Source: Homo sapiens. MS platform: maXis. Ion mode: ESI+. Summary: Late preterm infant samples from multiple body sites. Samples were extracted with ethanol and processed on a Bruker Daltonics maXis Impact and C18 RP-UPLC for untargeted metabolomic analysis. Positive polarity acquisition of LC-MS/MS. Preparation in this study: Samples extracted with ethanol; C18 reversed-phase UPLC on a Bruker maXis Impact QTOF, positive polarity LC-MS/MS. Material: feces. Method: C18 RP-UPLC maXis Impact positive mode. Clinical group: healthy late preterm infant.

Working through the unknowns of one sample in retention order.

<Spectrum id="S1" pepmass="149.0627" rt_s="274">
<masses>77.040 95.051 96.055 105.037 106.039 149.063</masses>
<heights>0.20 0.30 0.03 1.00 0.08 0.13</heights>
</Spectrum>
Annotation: Formula candidates: C6H13O2S+ (82% of fragment height). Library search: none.

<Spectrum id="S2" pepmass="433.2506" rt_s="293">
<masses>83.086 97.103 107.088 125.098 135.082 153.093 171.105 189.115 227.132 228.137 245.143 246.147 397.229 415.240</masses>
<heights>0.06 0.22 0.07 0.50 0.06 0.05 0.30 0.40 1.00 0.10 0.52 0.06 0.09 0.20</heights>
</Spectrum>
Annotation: Mass differences fit H2O to 415.240. Low-mass fragments fit 107.088 C8H11+, 97.103 C7H13+, 83.086 C6H11+. No confident formula. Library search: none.

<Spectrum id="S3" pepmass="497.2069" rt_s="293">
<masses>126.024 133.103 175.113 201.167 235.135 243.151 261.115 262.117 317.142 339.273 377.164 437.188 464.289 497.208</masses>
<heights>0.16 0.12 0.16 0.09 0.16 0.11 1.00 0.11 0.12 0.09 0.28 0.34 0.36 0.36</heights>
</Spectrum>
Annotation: Mass differences fit C2H4O2 to 437.188, C6H12O6 to 317.142. No confident formula. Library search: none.

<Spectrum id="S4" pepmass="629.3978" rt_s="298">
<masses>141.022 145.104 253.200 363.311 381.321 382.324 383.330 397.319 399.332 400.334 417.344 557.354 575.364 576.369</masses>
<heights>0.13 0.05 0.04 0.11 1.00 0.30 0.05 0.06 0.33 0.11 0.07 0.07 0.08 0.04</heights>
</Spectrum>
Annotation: Ion C33H57O11+, likely [M+H]+ of C33H56O11; structure open.

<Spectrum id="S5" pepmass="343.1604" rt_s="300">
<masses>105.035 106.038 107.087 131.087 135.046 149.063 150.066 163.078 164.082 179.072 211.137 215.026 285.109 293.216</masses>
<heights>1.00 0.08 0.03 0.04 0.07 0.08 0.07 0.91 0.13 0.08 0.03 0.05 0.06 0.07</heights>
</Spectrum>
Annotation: Best ion formula, uncertain: C20H24ClN2O+. This scan alone may not settle the call.
Assigned peaks: 105.035: C7H5O+ | 131.087: C10H11+ | 215.026: C13H8ClO+ | 285.109: C18H18ClO+

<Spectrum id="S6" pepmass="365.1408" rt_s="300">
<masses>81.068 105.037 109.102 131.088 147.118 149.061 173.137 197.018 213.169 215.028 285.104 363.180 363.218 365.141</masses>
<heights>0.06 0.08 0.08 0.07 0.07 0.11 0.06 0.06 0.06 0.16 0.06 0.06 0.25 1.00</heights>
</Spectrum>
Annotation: Best ion formula, uncertain: C20H22NaO5+. This ion alone may not settle the call.

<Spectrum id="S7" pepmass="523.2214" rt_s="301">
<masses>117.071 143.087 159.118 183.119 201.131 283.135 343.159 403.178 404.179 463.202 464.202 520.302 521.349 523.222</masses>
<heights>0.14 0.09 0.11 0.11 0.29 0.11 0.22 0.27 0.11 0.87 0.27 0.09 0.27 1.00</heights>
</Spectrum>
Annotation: Ion C24H36NaO11+, likely [M+Na]+ of C24H36O11; structure open.
Assigned peaks: 117.071: C9H9+ | 143.087: C11H11+ | 159.118: C12H15+ | 183.119: C14H15+ | 201.131: C14H17O+ | 343.159: C13H27O10+ | 523.222: C24H36NaO11+ (precursor)

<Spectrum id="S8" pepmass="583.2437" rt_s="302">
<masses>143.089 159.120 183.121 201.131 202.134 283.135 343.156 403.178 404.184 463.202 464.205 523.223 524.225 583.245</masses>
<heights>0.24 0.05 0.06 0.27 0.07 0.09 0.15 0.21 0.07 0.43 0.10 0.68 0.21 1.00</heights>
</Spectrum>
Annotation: Best ion formula, uncertain: C26H40NaO13+. This scan alone may not settle the call.
Assigned peaks: 201.131: C14H17O+ | 343.156: C18H24NaO5+ | 403.178: C20H28NaO7+ | 583.245: C26H40NaO13+ (precursor)

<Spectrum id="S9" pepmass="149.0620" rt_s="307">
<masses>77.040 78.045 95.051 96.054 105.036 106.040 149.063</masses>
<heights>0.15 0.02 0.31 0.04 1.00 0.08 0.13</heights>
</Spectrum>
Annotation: Formula candidates: C6H13O2S+ (75% of fragment height). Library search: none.

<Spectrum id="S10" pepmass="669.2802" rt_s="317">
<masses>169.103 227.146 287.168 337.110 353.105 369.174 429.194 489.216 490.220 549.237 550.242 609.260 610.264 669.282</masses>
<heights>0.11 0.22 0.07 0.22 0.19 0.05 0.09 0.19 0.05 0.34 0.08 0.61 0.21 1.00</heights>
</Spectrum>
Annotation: Best ion formula, uncertain: C30H46NaO15+.
Assigned peaks: 169.103: C13H13+ | 227.146: C16H19O+ | 287.168: C18H23O3+ | 429.194: C22H30NaO7+ | 489.216: C24H34NaO9+ | 669.282: C30H46NaO15+ (precursor)

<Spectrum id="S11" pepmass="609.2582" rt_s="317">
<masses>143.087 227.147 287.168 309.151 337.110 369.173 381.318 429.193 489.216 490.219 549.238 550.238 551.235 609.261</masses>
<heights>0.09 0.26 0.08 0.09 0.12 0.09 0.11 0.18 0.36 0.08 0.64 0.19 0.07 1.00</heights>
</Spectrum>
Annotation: Ion C28H42NaO13+, likely [M+Na]+ of C28H42O13; structure open. This scan alone may not settle the call.
Assigned peaks: 143.087: C11H11+ | 227.147: C16H19O+ | 287.168: C18H23O3+ | 337.110: C11H22NaO10+ | 369.173: C20H26NaO5+ | 429.193: C22H30NaO7+ | 609.261: C28H42NaO13+ (precursor)

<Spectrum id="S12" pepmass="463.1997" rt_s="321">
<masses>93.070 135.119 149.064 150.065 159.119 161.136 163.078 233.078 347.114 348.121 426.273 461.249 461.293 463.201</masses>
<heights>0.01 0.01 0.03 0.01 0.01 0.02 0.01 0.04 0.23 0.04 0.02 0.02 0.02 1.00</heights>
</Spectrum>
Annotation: Ion C22H32NaO9+, likely [M+Na]+ of C22H32O9; structure open. This scan alone may not settle the call.
Assigned peaks: 93.070: C7H9+ | 135.119: C10H15+ | 159.119: C12H15+ | 163.078: C10H11O2+ | 233.078: C11H14NaO4+ | 347.114: C16H20NaO7+ | 463.201: C22H32NaO9+ (precursor)

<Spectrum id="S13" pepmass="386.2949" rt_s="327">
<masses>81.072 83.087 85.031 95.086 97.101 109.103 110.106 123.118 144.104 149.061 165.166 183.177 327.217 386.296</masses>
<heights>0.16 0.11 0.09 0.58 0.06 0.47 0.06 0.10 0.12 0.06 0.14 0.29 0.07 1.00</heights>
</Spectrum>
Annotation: Ion C21H40NO5+, likely [M+H]+ of C21H39NO5; structure open.
Assigned peaks: 81.072: C6H9+ | 83.087: C6H11+ | 95.086: C7H11+ | 97.101: C7H13+ | 109.103: C8H13+ | 123.118: C9H15+ | 144.104: C7H14NO2+ | 149.061: C9H9O2+ | 165.166: C12H21+ | 183.177: C12H23O+ | 327.217: C18H31O5+ | 386.296: C21H40NO5+ (precursor)

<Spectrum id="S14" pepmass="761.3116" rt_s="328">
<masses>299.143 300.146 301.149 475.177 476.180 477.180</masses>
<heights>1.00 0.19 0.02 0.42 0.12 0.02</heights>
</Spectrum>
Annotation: [M+H]+ of C39H44N4O12; a weak lead is Bilirubin glucuronide, C=CC1=C(C)C(=Cc2[nH]c(Cc3[nH]c(C=C4NC(=O)C(C)=C4C=C)c(C)c3CCC(=O)O)c(CCC(=O)OC3OC(C(=O)O)C(O)C(O)C3O)c2C)NC1=O or something close to it.
Structure candidates for C39H44N4O12 [M+H]+, most likely first: Bilirubin glucuronide, C=CC1=C(C)C(=Cc2[nH]c(Cc3[nH]c(C=C4NC(=O)C(C)=C4C=C)c(C)c3CCC(=O)O)c(CCC(=O)OC3OC(C(=O)O)C(O)C(O)C3O)c2C)NC1=O (23%) | mono(glucosyluronic acid)bilirubin, C=CC1=C(C)C(=Cc2[nH]c(Cc3[nH]c(C=C4NC(=O)C(C)=C4C=C)c(C)c3CCC(=O)OC3OC(C(=O)O)C(O)C(O)C3O)c(CCC(=O)O)c2C)NC1=O (21%) | C=CC1=C(C)C(=Cc2[nH]c(Cc3[nH]c(C=C4NC(=O)C(C)=C4C=C)c(C)c3CCC(=O)O)c(CCC(=O)OC3C(O)C(O)OC(C(=O)O)C3O)c2C)NC1=O (3%) | C=CC1=C(C)C(=Cc2[nH]c(Cc3[nH]c(C=C4NC(=O)C(C)=C4C=C)c(C)c3CCC(=O)O)c(CCC(=O)OC3C(O)OC(C(=O)O)C(O)C3O)c2C)NC1=O (3%) | not listed (50%)

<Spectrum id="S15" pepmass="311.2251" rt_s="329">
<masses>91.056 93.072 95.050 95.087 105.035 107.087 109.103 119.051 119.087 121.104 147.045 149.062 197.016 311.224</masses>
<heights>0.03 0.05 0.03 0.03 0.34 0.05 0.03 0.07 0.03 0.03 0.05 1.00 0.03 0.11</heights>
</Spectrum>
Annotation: Best ion formula, uncertain: C18H31O4+. This scan alone may not settle the call.
Assigned peaks: 93.072: C7H9+ | 105.035: C7H5O+ | 107.087: C8H11+ | 119.051: C8H7O+ | 147.045: C9H7O2+ | 149.062: C9H9O2+ | 311.224: C18H31O4+ (precursor)

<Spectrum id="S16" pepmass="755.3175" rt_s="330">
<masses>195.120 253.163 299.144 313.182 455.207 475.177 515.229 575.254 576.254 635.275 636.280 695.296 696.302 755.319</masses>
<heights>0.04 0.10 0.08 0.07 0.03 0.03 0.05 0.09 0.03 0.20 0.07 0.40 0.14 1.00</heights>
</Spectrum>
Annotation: Best ion formula, uncertain: C34H52NaO17+.
Assigned peaks: 195.120: C15H15+ | 253.163: C18H21O+ | 455.207: C24H32NaO7+ | 475.177: C19H32NaO12+ | 755.319: C34H52NaO17+ (precursor)

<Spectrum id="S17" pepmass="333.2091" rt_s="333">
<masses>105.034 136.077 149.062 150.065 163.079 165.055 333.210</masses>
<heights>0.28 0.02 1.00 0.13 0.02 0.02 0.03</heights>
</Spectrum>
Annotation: Best ion formula, uncertain: C20H29O4+. This scan alone may not settle the call.
Assigned peaks: 105.034: C7H5O+ | 149.062: C9H9O2+ | 333.210: C20H29O4+ (precursor)

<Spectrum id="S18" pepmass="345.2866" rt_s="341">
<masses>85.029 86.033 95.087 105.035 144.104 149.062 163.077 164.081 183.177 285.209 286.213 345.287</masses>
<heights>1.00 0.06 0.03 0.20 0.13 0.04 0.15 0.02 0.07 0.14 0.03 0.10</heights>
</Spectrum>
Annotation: Best ion formula, uncertain: C19H38NO4+. What was isolated is the M+1 isotope of that ion.

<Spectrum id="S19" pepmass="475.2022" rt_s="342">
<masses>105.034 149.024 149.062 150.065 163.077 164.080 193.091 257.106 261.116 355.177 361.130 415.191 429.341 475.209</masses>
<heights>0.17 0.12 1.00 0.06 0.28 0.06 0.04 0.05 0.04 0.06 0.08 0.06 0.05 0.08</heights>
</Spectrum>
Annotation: Ion C25H31O9+, likely [M+H]+ of C25H30O9; structure open. This ion alone may not settle the call.
Assigned peaks: 105.034: C7H5O+ | 149.024: C8H5O3+ | 149.062: C9H9O2+ | 163.077: C10H11O2+ | 257.106: C12H17O6+ | 261.116: C15H17O4+ | 355.177: C18H27O7+ | 361.130: C19H21O7+

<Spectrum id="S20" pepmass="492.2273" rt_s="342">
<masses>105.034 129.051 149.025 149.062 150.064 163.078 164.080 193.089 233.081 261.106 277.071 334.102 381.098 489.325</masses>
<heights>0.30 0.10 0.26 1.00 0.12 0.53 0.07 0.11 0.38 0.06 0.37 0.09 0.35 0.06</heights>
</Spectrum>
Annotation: Ion C25H34NO9+, likely [M+NH4]+ of C25H30O9; structure open. This ion alone may not settle the call.
Assigned peaks: 105.034: C7H5O+ | 149.025: C8H5O3+ | 149.062: C9H9O2+ | 163.078: C10H11O2+ | 193.089: C11H13O3+ | 233.081: C13H13O4+ | 277.071: C14H13O6+

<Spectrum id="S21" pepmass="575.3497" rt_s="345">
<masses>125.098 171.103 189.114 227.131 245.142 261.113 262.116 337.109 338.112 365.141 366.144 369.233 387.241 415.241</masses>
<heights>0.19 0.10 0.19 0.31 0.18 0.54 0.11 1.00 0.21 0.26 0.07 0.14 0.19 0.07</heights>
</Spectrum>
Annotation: Best ion formula, uncertain: C29H51O11+. This scan alone may not settle the call.
Assigned peaks: 125.098: C8H13O+ | 171.103: C9H15O3+ | 189.114: C9H17O4+ | 227.131: C12H19O4+ | 245.142: C12H21O5+ | 261.113: C15H17O4+ | 369.233: C20H33O6+ | 387.241: C20H35O7+

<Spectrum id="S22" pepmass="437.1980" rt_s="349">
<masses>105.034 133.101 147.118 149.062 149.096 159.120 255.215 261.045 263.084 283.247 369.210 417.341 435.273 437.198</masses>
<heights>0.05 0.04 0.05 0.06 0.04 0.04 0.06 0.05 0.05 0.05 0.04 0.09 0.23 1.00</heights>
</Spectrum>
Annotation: Best ion formula, uncertain: C24H30NaO6+. This scan alone may not settle the call.

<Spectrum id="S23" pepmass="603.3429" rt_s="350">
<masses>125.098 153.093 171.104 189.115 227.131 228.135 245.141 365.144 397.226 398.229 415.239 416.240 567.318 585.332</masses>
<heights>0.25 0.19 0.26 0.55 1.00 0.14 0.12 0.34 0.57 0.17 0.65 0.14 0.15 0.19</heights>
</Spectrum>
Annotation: Best ion formula, uncertain: C30H51O12+.
Assigned peaks: 125.098: C8H13O+ | 153.093: C9H13O2+ | 171.104: C9H15O3+ | 189.115: C9H17O4+ | 227.131: C12H19O4+ | 245.141: C12H21O5+ | 365.144: C15H25O10+ | 397.226: C21H33O7+ | 415.239: C21H35O8+ | 567.318: C30H47O10+ | 585.332: C30H49O11+

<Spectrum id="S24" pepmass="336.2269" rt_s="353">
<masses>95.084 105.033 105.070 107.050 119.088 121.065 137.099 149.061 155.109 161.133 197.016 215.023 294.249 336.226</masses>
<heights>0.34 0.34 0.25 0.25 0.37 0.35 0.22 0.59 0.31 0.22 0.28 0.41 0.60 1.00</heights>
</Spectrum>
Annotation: Low-mass fragments fit 155.109 C9H15O2+. No confident formula. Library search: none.

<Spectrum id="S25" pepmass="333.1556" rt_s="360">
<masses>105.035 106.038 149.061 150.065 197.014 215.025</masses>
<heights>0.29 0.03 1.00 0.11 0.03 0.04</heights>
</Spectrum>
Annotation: Tentatively Diethylene glycol dibenzoate, O=C(OCCOCCOC(=O)c1ccccc1)c1ccccc1 (C18H18O5, [M+NH4]+). What was isolated is the M+1 isotope of that ion.

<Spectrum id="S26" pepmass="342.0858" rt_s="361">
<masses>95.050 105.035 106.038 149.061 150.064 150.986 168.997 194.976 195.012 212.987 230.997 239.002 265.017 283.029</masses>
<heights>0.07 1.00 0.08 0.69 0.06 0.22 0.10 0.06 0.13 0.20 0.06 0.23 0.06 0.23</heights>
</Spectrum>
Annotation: Formula candidates: C13H17N3O6P+ (94% of fragment height). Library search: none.

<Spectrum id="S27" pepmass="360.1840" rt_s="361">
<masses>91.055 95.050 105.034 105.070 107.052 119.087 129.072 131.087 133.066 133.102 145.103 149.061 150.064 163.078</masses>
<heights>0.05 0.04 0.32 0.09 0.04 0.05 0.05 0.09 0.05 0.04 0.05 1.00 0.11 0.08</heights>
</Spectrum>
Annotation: The ion is C20H26NO5+. This scan alone may not settle the call.
Assigned peaks: 91.055: C7H7+ | 95.050: C6H7O+ | 105.034: C7H5O+ | 105.070: C8H9+ | 107.052: C7H7O+ | 119.087: C9H11+ | 129.072: C10H9+ | 131.087: C10H11+ | 133.066: C9H9O+ | 133.102: C10H13+ | 145.103: C11H13+ | 149.061: C9H9O2+ | 163.078: C10H11O2+

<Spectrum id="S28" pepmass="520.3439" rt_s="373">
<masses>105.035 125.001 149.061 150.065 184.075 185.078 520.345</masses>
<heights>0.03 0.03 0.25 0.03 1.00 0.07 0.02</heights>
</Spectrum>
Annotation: Probably LPC 18:2, C26H50NO7P, as [M+H]+.
Assigned peaks: 149.061: C9H9O2+ | 520.345: C26H51NO7P+ (precursor)

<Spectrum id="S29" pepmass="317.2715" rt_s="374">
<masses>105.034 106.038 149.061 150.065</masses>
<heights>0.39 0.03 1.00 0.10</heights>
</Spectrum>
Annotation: Ion C18H37O4+, likely [M+H]+ of C18H36O4; structure open.
